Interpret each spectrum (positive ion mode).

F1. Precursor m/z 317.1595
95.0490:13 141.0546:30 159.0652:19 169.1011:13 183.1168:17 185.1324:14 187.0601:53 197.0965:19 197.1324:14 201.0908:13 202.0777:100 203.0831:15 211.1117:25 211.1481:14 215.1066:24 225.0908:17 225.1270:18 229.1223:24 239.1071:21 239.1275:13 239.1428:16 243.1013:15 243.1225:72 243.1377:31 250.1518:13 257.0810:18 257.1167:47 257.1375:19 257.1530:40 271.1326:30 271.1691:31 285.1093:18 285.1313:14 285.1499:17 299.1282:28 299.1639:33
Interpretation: Probably not a sample metabolite as such: calcium adduct ion, CaC10H28N3O4Na+. (p = 0.50). Retention 434 s.

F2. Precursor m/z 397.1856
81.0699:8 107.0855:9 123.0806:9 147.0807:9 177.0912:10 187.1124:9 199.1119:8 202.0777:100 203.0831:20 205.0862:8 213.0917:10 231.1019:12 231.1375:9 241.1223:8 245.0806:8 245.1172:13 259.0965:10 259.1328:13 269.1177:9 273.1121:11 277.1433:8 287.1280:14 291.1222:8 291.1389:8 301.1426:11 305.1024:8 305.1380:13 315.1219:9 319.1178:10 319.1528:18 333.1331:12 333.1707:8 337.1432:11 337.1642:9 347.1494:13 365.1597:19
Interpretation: Peaks explained: 365.1597 C19H25O7+, 347.1494 C19H23O6+, 287.1280 C17H19O4+, 245.1172 C15H17O3+. Likely formula C20H28O8 ([M+H]+, ion C20H29O8+). (p = 0.88). Retention 436 s.

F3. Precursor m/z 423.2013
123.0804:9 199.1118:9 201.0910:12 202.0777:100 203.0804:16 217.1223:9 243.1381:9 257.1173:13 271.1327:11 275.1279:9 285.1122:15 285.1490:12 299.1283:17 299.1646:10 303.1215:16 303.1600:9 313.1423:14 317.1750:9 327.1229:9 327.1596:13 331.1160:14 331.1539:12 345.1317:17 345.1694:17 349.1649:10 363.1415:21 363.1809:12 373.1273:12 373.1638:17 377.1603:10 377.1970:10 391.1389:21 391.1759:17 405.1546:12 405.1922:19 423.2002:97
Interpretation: Assigned ions: 391.1759 C21H27O7+, 373.1638 C21H25O6+, 345.1694 C20H25O5+, 327.1596 C20H23O4+. Ion formula probably C22H31O8+. (p = 0.72). Retention 437 s.

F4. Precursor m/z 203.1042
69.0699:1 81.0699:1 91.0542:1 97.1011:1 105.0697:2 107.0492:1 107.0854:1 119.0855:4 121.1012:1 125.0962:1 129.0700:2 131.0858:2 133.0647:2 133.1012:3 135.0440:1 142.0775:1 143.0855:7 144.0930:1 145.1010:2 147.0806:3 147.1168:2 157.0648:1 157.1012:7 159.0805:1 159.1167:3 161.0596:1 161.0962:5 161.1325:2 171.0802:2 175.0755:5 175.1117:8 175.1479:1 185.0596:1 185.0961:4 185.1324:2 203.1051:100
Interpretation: Composition C11H16NaO2+; not identified further. This ion alone may not settle the call. Retention 439 s.

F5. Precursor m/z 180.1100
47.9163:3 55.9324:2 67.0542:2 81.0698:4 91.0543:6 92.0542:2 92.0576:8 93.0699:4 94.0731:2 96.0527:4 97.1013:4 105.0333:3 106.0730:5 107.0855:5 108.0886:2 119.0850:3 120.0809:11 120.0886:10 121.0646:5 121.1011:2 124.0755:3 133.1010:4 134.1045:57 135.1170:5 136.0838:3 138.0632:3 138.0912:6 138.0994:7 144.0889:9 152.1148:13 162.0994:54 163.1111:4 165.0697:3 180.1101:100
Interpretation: Losses from the precursor: H2O to 162.0994, CO to 152.1148, CH2O2 to 134.1045, C2H4O2 to 120.0886. Low-mass fragments fit 81.0698 C6H9+. Retention 442 s.

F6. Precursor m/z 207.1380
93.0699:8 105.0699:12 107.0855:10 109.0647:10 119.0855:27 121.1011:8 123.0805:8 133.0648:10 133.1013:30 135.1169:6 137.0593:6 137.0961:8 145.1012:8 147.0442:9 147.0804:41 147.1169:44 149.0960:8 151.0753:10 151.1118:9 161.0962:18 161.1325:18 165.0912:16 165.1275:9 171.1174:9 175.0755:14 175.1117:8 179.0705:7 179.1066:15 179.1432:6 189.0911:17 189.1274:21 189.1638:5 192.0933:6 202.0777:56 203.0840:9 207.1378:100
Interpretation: Composition C13H19O2+; not identified further. (p = 0.99). Retention 438 s.

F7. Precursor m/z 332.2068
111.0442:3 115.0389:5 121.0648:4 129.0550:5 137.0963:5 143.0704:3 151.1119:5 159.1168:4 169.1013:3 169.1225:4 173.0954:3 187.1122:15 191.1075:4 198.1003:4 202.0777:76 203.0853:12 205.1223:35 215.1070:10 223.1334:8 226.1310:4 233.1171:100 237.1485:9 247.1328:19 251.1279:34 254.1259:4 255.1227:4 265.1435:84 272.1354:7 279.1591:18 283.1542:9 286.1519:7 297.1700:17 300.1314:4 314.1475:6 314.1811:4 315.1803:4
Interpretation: Ion formula probably C16H30NO6+. This spectrum alone may not be enough to confirm it. (p = 0.63). Retention 434 s.

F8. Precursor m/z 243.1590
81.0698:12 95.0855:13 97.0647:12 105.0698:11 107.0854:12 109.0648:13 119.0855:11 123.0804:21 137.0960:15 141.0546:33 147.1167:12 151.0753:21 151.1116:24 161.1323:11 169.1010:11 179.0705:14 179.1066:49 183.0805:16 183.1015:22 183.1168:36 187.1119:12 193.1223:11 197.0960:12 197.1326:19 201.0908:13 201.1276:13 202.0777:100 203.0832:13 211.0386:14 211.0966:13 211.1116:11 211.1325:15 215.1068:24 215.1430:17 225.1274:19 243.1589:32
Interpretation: Ion formula probably C13H23O4+. Retention 433 s.

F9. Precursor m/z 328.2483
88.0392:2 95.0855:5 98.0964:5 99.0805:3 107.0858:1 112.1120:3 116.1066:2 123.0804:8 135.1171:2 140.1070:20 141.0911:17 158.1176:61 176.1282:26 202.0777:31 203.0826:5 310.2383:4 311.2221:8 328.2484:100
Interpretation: Main product ions: 176.1282 C8H18NO3+, 158.1176 C8H16NO2+, 141.0911 C8H13O2+, 140.1070 C8H14NO+. [M+H]+ of C18H33NO4; probably CC(C)CC1NC(=O)CCCCCCCC(C)OC(=O)CC1O or a near isomer. (p = 0.70). Retention 441 s.

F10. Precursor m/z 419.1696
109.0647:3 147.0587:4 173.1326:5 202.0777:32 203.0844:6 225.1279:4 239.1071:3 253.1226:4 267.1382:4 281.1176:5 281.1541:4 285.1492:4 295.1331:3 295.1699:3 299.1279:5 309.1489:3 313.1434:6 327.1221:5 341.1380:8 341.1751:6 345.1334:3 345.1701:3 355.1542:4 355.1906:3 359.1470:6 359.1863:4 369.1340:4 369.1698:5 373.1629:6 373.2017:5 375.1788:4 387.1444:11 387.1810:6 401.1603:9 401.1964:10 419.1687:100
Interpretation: Assigned ions: 401.1603 C22H25O7+, 387.1444 C21H23O7+, 341.1751 C21H25O4+, 341.1380 C20H21O5+. Ion formula probably C22H27O8+. (p = 0.72). Retention 432 s.

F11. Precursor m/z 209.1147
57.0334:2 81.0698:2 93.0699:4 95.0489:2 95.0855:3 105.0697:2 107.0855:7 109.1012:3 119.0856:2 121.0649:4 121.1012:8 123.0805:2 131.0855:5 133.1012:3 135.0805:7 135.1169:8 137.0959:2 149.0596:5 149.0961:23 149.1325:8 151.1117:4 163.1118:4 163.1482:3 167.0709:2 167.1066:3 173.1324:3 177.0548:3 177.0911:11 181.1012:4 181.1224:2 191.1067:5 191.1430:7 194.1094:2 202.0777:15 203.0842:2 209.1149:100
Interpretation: Likely formula C10H18O3 ([M+Na]+, ion C10H18NaO3+). (p = 0.73). Retention 433 s.

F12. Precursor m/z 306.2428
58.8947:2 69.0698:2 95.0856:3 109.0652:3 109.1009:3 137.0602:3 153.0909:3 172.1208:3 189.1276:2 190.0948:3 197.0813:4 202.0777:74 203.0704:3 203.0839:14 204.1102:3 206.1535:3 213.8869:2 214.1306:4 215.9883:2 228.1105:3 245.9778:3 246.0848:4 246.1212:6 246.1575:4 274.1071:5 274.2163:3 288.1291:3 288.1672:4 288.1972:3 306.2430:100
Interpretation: Ion formula probably C19H32NO2+. Retention 435 s.

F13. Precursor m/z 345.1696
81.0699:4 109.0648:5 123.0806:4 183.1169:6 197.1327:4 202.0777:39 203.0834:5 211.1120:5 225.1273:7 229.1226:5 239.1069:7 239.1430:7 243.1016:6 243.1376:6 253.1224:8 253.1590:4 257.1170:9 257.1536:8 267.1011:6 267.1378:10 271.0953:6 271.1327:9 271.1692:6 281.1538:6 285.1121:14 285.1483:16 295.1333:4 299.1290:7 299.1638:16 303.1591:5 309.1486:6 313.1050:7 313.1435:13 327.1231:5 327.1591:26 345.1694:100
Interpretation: Composition C20H25O5+; not identified further. (p = 1.00). Retention 430 s.

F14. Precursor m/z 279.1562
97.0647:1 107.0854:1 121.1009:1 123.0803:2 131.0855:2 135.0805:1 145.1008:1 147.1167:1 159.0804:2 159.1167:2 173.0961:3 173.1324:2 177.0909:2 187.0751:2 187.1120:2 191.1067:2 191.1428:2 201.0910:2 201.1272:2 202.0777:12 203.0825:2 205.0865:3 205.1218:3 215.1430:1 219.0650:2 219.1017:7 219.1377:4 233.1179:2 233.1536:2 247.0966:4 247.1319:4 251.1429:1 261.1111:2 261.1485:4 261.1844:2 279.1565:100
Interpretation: Ion formula probably C14H24NaO4+. This ion alone may not settle the call. Retention 442 s.

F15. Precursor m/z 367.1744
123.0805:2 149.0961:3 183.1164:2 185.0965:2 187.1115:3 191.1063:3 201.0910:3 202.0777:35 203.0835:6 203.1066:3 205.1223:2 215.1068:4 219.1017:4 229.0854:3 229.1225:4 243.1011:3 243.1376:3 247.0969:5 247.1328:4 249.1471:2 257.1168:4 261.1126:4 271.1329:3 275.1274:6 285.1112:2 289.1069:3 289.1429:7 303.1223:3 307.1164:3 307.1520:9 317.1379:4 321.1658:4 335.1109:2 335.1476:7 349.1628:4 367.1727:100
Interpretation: Formula candidates: C19H27O7+ (score 0.72, explains 70%). Top candidate: [M+H]+ of C19H26O7. Losses from the precursor: H2O to 349.1628, CH4O to 335.1476. Low-mass fragments fit 149.0961 C10H13O+, 123.0805 C8H11O+. Retention 438 s.

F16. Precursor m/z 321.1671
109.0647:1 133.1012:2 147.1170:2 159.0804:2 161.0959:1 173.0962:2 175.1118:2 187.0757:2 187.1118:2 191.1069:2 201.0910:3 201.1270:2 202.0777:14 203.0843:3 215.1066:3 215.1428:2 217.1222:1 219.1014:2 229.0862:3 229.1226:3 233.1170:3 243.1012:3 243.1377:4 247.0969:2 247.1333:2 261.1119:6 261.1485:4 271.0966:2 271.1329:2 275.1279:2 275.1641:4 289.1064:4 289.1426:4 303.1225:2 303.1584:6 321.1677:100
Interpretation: Low-mass fragments fit 147.1170 C11H15+, 133.1012 C10H13+, 109.0647 C7H9O+. Retention 441 s.

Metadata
Listed for the study as a whole: Synechococcus, environmental samples
Acquired on: Orbitrap Exploris 480
Method: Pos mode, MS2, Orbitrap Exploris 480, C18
Material: DOM extract with medium algal extract (15 ug)
Data set: DOM Interlab Ring Trial LCMS - Lab 26
Tags: LCMS, DOM, Algal, Interlab
